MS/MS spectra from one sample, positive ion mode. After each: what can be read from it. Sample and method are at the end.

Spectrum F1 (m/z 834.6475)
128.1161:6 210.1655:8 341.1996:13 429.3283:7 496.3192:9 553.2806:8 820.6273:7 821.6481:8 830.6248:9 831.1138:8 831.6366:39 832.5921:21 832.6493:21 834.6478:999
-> Best ion formula, uncertain: C47H89NNaO9+. Another ion of the same compound would help confirm this. Elutes at 11.2 min.

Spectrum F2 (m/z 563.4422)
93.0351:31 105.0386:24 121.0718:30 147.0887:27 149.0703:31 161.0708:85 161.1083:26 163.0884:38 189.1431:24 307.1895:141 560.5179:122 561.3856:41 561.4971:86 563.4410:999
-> No annotation. Elutes at 11.6 min.

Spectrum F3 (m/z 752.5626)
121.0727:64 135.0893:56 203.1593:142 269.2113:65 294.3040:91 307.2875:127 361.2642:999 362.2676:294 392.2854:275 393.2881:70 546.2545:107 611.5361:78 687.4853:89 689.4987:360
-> Ion formula C43H79NO7P+; adduct and structure open. A better scan would help confirm this. Elutes at 12.2 min.

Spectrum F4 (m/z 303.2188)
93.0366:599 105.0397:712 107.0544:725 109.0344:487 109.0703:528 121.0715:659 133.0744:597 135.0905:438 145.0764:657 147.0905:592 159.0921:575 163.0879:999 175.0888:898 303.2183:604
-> Small ions: 145.0764 C9H9N2+. Elutes at 12.3 min.

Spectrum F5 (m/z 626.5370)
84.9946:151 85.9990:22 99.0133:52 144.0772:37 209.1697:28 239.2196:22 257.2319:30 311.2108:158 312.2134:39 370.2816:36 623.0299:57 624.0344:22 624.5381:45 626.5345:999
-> Small ions: 144.0772 C5H10N3O2+. Elutes at 11.6 min.

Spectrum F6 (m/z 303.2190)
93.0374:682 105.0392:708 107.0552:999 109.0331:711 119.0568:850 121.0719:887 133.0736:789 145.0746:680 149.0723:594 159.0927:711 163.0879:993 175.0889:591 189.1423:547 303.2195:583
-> No confident match or formula. Elutes at 12.4 min.

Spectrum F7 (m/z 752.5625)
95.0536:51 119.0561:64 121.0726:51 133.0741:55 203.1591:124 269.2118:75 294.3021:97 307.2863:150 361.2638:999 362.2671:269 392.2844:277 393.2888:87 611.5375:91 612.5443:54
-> Ion formula C43H79NO7P+; adduct and structure open. A better scan would help confirm this. Elutes at 12.1 min.

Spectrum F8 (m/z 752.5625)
119.0566:50 121.0722:70 133.0745:50 135.0896:48 203.1595:121 269.2113:62[C16H29O3+] 294.3026:94 307.2881:132 361.2642:999 362.2686:287 392.2843:266 393.2874:76 611.5394:85[C41H71O3+ loss of C2H8NO4P] 689.4990:105
-> Tentatively the lipid PE O-38:5 (C43H78NO7P, [M+H]+). A better scan would help confirm this. Elutes at 12.2 min.

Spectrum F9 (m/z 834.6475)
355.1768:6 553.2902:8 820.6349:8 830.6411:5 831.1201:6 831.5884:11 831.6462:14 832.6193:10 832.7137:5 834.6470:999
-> Best ion formula, uncertain: C47H89NNaO9+. Another ion of the same compound would help confirm this. Elutes at 11.1 min.

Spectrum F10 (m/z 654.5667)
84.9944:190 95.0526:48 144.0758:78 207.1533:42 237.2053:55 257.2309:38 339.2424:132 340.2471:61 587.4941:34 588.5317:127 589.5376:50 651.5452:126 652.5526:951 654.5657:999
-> Formula candidates: C39H76NO6+ (38% of fragment height). Elutes at 11.3 min.

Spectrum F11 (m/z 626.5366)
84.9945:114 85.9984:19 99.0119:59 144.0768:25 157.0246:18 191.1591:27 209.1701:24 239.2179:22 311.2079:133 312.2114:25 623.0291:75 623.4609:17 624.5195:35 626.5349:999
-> Small ions: 144.0768 C5H10N3O2+. Elutes at 11.1 min.

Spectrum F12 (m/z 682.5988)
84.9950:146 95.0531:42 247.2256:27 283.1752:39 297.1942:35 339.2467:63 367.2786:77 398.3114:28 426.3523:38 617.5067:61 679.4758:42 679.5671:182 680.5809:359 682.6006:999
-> Best ion formula, uncertain: C41H80NO6+. Elutes at 11.9 min.

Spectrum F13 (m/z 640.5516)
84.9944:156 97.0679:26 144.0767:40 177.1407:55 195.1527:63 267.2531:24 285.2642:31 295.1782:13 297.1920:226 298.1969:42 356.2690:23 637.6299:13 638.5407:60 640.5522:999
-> Small ions: 144.0767 C5H10N3O2+. Elutes at 11.9 min.

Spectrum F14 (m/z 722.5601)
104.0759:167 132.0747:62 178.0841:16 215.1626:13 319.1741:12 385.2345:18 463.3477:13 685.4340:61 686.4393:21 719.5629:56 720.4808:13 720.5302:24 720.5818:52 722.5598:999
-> Not annotated. Elutes at 11.4 min.

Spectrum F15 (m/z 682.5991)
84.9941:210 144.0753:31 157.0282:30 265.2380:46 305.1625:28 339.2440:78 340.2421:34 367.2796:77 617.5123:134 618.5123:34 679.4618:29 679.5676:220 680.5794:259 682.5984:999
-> Best ion formula, uncertain: C41H80NO6+. Elutes at 12.0 min.

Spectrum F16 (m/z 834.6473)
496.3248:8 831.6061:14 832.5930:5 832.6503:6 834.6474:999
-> Best ion formula, uncertain: C47H89NNaO9+. Another ion of the same compound would help confirm this. Elutes at 11.2 min.

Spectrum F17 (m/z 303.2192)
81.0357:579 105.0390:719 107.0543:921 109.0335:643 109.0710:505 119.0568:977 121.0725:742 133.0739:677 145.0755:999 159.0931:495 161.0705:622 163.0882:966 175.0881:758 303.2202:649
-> Small ions: 161.0705 C9H9N2O+, 145.0755 C9H9N2+. Elutes at 12.4 min.

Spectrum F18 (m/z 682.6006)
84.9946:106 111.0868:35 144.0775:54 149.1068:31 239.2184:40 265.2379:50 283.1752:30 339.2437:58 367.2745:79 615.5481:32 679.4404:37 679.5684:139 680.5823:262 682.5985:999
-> Small ions: 149.1068 C9H13N2+. Elutes at 11.9 min.

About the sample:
Organism: Sarcophyton glaucum
Instrument: maXis
Extract: dichloromethane-methanol (1:1)
Material: soft coral crude extract
Setting: Short Drop-Off
Latitude and longitude as deposited: 7.27 N, 134.53 E
Strain: S. glaucum clade D
Method: C18 reverse phase, ESI positive, maXis
Title: Sarcophyton coral samples from Palau
